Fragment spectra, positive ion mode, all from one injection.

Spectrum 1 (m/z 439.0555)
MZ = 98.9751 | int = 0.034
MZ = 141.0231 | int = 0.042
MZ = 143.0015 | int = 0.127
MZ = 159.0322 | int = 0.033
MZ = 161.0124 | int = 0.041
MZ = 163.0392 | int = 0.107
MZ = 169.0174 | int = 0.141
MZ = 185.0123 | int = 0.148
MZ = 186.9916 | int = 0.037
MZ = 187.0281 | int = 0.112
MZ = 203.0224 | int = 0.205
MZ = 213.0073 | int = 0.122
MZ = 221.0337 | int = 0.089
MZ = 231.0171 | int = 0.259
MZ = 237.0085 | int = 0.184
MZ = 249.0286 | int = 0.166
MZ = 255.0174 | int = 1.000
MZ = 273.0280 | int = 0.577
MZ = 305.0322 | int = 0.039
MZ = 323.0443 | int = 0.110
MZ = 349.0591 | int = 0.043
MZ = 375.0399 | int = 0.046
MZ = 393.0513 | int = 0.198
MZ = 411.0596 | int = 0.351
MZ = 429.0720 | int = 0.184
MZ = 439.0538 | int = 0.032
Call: Likely metal adduct ion. Elutes at 105 s.

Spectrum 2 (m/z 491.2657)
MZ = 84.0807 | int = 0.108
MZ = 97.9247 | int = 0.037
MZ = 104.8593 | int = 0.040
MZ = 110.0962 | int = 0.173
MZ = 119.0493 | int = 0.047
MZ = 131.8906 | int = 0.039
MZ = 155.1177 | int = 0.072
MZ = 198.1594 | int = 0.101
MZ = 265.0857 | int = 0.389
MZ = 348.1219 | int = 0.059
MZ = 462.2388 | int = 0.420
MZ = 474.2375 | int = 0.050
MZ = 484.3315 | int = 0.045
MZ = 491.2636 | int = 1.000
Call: Likely formula C28H34N4O4 ([M+H]+, ion C28H35N4O4+). Elutes at 112 s.
Assigned peaks: m/z 84.0807 C5H10N+; m/z 110.0962 C7H12N+; m/z 119.0493 C8H7O+; m/z 155.1177 C8H15N2O+; m/z 198.1594 C10H20N3O+; m/z 265.0857 C17H13O3+; m/z 462.2388 C27H32N3O4+; m/z 474.2375 C28H32N3O4+; m/z 491.2636 C28H35N4O4+ precursor

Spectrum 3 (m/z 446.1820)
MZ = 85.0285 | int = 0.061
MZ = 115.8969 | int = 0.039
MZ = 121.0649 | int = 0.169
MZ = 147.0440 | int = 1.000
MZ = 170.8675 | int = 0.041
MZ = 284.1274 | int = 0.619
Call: [M+H]+ of C23H27NO8; a weak lead is O=C(C=Cc1ccc(OC2OC(CO)C(O)C(O)C2O)cc1)NCCc1ccc(O)cc1 or something close to it. Likely class: Organooxygen compounds. Elutes at 140 s.
Assigned peaks: m/z 85.0285 C4H5O2+; m/z 121.0649 C8H9O+; m/z 147.0440 C9H7O2+; m/z 284.1274 C17H18NO3+
Candidates for C23H27NO8 [M+H]+, with the chance of each: 0.30 O=C(C=Cc1ccc(O)cc1)NCCc1ccc(OC2OC(CO)C(O)C(O)C2O)cc1; 0.30 O=C(C=Cc1ccc(OC2OC(CO)C(O)C(O)C2O)cc1)NCCc1ccc(O)cc1; 0.40 other

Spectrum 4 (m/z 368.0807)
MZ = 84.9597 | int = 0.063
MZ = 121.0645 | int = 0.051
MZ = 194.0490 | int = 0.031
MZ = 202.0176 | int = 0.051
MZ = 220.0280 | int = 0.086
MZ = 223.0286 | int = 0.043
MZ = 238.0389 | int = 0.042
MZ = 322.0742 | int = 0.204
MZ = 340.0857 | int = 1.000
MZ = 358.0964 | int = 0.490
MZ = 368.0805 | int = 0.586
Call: Losses from the precursor: CO to 340.0857, CH2O2 to 322.0742. No formula scored well. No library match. Elutes at 185 s.

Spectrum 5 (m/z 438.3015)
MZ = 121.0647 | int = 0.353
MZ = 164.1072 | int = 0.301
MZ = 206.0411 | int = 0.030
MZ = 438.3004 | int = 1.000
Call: Best ion formula, uncertain: C28H40NO3+. Elutes at 209 s.
Assigned peaks: m/z 121.0647 C8H9O+; m/z 164.1072 C10H14NO+; m/z 438.3004 C28H40NO3+ precursor
Candidates for C28H39NO3 [M+H]+, with the chance of each: 0.37 CCC(=O)N(CCC1(c2ccc(C)cc2)CCOC(C(C)C)C1)Cc1ccc(OC)cc1; 0.63 other

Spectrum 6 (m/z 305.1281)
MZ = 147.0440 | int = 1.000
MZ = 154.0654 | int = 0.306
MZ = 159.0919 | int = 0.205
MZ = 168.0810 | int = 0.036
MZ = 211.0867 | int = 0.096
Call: Likely formula C19H16N2O2 ([M+H]+, ion C19H17N2O2+). Elutes at 225 s.
Assigned peaks: m/z 147.0440 C9H7O2+; m/z 154.0654 C11H8N+; m/z 159.0919 C10H11N2+; m/z 211.0867 C13H11N2O+
Candidates for C19H18N2O3 [M+H-H2O]+, with the chance of each: 0.12 N-(p-Coumaroyl) serotonin, O=C(C=Cc1ccc(O)cc1)NCCc1c[nH]c2ccc(O)cc12; 0.88 other

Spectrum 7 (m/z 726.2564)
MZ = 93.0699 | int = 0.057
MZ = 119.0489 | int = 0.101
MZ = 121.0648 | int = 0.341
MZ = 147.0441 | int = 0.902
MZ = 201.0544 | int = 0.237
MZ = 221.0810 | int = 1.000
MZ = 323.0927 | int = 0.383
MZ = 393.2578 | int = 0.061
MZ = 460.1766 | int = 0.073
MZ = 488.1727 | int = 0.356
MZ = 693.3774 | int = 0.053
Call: Fragments with one fitting formula: 121.0648 C8H9O+, 93.0699 C7H9+. Candidate ion formulas, none certain: C40H40NO12+, score 0.20. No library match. Elutes at 228 s.

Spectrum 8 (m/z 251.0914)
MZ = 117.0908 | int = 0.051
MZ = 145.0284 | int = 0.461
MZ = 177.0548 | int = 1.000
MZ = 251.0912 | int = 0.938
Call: Likely formula C13H14O5 ([M+H]+, ion C13H15O5+). Elutes at 233 s.
Assigned peaks: m/z 145.0284 C9H5O2+; m/z 177.0548 C10H9O3+; m/z 251.0912 C13H15O5+ precursor

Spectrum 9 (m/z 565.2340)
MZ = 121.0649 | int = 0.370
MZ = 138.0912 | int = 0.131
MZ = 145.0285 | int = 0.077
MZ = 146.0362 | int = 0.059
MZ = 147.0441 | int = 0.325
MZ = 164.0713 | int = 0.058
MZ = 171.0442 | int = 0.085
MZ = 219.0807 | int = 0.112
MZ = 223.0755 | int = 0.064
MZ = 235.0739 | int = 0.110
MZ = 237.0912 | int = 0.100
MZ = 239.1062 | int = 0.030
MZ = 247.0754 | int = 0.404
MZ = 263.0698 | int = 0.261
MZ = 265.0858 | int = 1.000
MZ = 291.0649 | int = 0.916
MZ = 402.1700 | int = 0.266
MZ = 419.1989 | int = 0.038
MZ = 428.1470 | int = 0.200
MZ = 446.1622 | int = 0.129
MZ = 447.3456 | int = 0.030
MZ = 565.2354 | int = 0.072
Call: [M+H]+ of C34H32N2O6; best candidate, uncertain: O=C(C=Cc1ccc2c(c1)C(C(=O)NCCc1ccc(O)cc1)C(c1ccc(O)cc1)O2)NCCc1ccc(O)cc1. Likely class: 2-arylbenzofuran flavonoids. Elutes at 240 s.
Assigned peaks: m/z 121.0649 C8H9O+; m/z 138.0912 C8H12NO+; m/z 145.0285 C9H5O2+; m/z 147.0441 C9H7O2+; m/z 164.0713 C9H10NO2+; m/z 171.0442 C11H7O2+; m/z 219.0807 C16H11O+; m/z 223.0755 C15H11O2+; m/z 237.0912 C16H13O2+; m/z 247.0754 C17H11O2+; m/z 263.0698 C17H11O3+; m/z 265.0858 C17H13O3+; m/z 291.0649 C18H11O4+; m/z 402.1700 C25H24NO4+; m/z 446.1622 C29H22N2O3+•; m/z 565.2354 C34H33N2O6+ precursor
Candidates for C34H32N2O6 [M+H]+, with the chance of each: 0.69 O=C(C=Cc1ccc2c(c1)C(C(=O)NCCc1ccc(O)cc1)C(c1ccc(O)cc1)O2)NCCc1ccc(O)cc1; 0.31 other

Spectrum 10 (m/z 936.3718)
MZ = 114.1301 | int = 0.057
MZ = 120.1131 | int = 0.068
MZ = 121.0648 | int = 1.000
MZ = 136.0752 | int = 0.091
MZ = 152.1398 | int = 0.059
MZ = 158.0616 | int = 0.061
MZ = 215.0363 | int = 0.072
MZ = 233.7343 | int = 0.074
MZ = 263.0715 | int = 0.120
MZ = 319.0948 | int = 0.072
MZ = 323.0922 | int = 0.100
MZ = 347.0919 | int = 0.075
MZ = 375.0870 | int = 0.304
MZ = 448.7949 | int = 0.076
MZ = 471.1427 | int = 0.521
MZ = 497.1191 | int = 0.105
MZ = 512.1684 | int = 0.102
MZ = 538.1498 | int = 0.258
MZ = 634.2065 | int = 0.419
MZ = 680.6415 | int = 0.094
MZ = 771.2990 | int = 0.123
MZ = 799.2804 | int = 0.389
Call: Fragments with one fitting formula: 121.0648 C8H9O+, 120.1131 C4H14N3O+. No formula scored well. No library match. Elutes at 244 s.

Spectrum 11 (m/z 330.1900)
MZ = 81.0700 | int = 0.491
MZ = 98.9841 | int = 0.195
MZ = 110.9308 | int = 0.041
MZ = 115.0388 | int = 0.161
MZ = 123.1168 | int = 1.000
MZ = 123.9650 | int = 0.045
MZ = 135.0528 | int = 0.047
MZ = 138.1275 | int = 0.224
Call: Best ion formula, uncertain: C16H28NO6+. Elutes at 277 s.
Assigned peaks: m/z 81.0700 C6H9+; m/z 115.0388 C5H7O3+; m/z 123.1168 C9H15+; m/z 138.1275 C9H16N+

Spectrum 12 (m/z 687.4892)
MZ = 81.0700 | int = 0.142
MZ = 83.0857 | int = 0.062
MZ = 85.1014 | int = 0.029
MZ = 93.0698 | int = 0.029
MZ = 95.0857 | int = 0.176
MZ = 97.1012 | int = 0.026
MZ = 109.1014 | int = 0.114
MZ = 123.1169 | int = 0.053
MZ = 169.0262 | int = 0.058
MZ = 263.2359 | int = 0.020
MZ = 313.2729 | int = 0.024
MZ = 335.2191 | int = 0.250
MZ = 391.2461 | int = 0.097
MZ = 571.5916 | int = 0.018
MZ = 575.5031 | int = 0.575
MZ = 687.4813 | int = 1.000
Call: Fragments with one fitting formula: 123.1169 C9H15+, 109.1014 C8H13+, 95.0857 C7H11+, 93.0698 C7H9+, 83.0857 C6H11+, 81.0700 C6H9+. No formula scored well. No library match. Elutes at 341 s.

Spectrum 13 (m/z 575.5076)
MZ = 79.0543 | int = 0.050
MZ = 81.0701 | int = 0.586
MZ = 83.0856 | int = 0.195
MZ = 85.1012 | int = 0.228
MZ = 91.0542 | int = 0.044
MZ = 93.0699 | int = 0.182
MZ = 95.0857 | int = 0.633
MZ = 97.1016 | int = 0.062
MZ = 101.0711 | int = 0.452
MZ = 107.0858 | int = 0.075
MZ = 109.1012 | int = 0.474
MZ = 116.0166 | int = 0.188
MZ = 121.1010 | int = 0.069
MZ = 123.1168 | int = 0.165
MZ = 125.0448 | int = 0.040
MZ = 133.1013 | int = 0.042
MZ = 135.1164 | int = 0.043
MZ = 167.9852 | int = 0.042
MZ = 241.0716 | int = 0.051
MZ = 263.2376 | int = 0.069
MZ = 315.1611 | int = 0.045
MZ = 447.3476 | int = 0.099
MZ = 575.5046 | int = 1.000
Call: Best ion formula, uncertain: C37H67O4+. Elutes at 351 s.
Assigned peaks: m/z 79.0543 C6H7+; m/z 81.0701 C6H9+; m/z 83.0856 C6H11+; m/z 85.1012 C6H13+; m/z 91.0542 C7H7+; m/z 93.0699 C7H9+; m/z 95.0857 C7H11+; m/z 97.1016 C7H13+; m/z 107.0858 C8H11+; m/z 109.1012 C8H13+; m/z 121.1010 C9H13+; m/z 123.1168 C9H15+; m/z 133.1013 C10H13+; m/z 135.1164 C10H15+; m/z 263.2376 C18H31O+; m/z 447.3476 C28H47O4+; m/z 575.5046 C37H67O4+ precursor

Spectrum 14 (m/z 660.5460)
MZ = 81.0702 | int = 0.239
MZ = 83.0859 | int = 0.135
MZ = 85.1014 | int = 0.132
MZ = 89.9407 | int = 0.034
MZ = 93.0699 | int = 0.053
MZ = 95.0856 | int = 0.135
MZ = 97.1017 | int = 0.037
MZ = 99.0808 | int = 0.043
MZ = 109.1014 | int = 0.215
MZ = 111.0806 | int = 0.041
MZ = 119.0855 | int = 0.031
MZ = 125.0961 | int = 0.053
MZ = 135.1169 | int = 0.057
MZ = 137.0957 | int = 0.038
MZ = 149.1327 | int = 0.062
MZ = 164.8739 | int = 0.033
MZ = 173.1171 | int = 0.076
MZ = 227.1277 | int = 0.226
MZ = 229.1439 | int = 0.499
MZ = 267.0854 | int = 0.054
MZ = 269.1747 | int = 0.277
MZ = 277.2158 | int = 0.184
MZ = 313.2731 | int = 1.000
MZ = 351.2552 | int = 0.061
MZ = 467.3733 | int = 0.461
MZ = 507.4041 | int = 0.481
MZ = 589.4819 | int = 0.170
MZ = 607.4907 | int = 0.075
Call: Fragments with one fitting formula: 149.1327 C11H17+, 135.1169 C10H15+, 125.0961 C8H13O+, 109.1014 C8H13+, 95.0856 C7H11+, 93.0699 C7H9+, 85.1014 C6H13+, 83.0859 C6H11+, 81.0702 C6H9+. No formula scored well. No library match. Elutes at 355 s.

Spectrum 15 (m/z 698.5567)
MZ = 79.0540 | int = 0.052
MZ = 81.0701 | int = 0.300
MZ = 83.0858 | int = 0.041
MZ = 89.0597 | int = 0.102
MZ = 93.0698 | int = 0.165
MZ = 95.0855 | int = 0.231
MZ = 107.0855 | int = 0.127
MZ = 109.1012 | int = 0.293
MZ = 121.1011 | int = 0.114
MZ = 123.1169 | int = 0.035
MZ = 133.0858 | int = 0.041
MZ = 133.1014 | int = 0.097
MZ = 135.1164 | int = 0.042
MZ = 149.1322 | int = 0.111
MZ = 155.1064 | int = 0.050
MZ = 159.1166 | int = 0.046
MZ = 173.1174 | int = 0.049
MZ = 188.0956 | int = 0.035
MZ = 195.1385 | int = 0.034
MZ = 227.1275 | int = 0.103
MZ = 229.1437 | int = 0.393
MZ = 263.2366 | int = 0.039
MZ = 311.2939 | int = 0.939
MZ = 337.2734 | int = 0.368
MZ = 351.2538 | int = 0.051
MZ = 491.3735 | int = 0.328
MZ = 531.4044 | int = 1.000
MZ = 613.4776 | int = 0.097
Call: Fragments with one fitting formula: 149.1322 C11H17+, 133.1014 C10H13+, 121.1011 C9H13+, 109.1012 C8H13+, 107.0855 C8H11+, 95.0855 C7H11+, 93.0698 C7H9+, 89.0597 C4H9O2+, 81.0701 C6H9+, 79.0540 C6H7+. No formula scored well. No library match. Elutes at 357 s.

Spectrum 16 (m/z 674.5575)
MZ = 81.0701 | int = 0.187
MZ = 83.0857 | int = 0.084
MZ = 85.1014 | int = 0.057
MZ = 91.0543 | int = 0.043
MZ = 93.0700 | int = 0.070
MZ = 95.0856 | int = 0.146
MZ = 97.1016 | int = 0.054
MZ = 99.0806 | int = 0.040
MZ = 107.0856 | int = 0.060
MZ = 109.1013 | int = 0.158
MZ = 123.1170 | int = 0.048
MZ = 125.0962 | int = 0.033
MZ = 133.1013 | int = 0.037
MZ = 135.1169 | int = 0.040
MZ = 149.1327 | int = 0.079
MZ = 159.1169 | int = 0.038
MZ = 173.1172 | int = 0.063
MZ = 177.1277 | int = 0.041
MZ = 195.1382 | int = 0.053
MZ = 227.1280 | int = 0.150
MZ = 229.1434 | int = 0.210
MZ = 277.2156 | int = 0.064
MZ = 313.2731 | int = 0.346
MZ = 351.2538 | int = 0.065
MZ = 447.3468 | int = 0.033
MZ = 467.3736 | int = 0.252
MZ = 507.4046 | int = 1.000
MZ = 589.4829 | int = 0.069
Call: Likely formula C38H72O8 ([M+NH4]+, ion C38H76NO8+). Much of the strong signal is not assigned to this ion. Elutes at 368 s.

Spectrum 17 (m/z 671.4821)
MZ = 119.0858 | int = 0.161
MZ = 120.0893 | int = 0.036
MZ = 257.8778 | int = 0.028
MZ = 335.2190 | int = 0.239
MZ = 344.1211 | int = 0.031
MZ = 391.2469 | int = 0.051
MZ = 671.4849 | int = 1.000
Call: Best ion formula, uncertain: C39H68NaO7+. This scan alone may not settle the call. Elutes at 371 s.
Assigned peaks: m/z 119.0858 C9H11+; m/z 335.2190 C18H32NaO4+; m/z 671.4849 C39H68NaO7+ precursor
Candidates for C39H68O7 [M+Na]+, with the chance of each: 0.24 Uvaricin, CCCCCCCCCCC(OC(C)=O)C1CCC(C2CCC(C(O)CCCCCCCCCCCCC3=CC(C)OC3=O)O2)O1; 0.03 CCCCCCCCCCC(OC(C)=O)C1CCC(C2CCC(C(O)CCCCCCCCCCCCC3C=C(C)OC3=O)O2)O1; 0.73 other

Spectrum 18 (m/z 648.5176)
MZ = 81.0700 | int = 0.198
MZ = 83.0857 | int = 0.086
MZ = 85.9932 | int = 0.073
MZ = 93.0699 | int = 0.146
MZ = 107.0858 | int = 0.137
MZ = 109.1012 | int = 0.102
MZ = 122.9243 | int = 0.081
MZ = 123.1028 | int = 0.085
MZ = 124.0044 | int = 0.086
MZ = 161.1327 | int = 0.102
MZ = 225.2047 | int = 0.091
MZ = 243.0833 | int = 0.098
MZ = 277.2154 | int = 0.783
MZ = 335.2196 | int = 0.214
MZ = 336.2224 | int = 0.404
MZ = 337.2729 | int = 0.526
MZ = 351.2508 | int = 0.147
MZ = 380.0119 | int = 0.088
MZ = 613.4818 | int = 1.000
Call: Best ion formula, uncertain: C39H70NO6+. Elutes at 383 s.
Assigned peaks: m/z 81.0700 C6H9+; m/z 83.0857 C6H11+; m/z 93.0699 C7H9+; m/z 107.0858 C8H11+; m/z 109.1012 C8H13+; m/z 161.1327 C12H17+; m/z 277.2154 C18H29O2+; m/z 337.2729 C21H37O3+; m/z 613.4818 C39H65O5+

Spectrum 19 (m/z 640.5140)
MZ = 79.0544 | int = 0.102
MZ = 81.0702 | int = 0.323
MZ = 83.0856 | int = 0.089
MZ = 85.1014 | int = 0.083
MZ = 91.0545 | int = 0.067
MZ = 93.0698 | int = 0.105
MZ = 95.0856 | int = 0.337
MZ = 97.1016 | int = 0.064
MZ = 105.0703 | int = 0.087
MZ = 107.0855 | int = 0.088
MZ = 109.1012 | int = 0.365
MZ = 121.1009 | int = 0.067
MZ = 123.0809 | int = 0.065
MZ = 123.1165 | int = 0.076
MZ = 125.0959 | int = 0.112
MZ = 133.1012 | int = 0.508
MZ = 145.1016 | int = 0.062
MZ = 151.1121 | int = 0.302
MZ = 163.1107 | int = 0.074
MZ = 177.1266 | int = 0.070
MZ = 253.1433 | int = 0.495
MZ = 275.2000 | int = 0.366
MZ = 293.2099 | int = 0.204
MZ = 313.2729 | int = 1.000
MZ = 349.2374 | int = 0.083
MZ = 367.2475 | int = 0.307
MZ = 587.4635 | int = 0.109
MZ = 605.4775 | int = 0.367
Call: Best ion formula, uncertain: C37H70NO7+. Elutes at 389 s.
Assigned peaks: m/z 79.0544 C6H7+; m/z 81.0702 C6H9+; m/z 83.0856 C6H11+; m/z 85.1014 C6H13+; m/z 91.0545 C7H7+; m/z 93.0698 C7H9+; m/z 95.0856 C7H11+; m/z 97.1016 C7H13+; m/z 105.0703 C8H9+; m/z 107.0855 C8H11+; m/z 109.1012 C8H13+; m/z 121.1009 C9H13+; m/z 123.0809 C8H11O+; m/z 123.1165 C9H15+; m/z 125.0959 C8H13O+; m/z 133.1012 C10H13+; m/z 145.1016 C11H13+; m/z 151.1121 C10H15O+; m/z 177.1266 C12H17O+; m/z 253.1433 C14H21O4+; m/z 275.2000 C18H27O2+; m/z 293.2099 C18H29O3+; m/z 313.2729 C19H37O3+; m/z 349.2374 C21H33O4+; m/z 367.2475 C21H35O5+; m/z 605.4775 C37H65O6+

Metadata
Organism: Zea mays, Bacillus subtilis
Mass spectrometer: Q-Exactive
Study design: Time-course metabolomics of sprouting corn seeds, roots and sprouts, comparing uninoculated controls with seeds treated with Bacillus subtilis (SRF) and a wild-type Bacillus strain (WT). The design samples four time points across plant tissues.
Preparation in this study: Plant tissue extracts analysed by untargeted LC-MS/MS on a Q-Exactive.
Sample: time: time point T2; material: root
Study: Corn Time Laps II
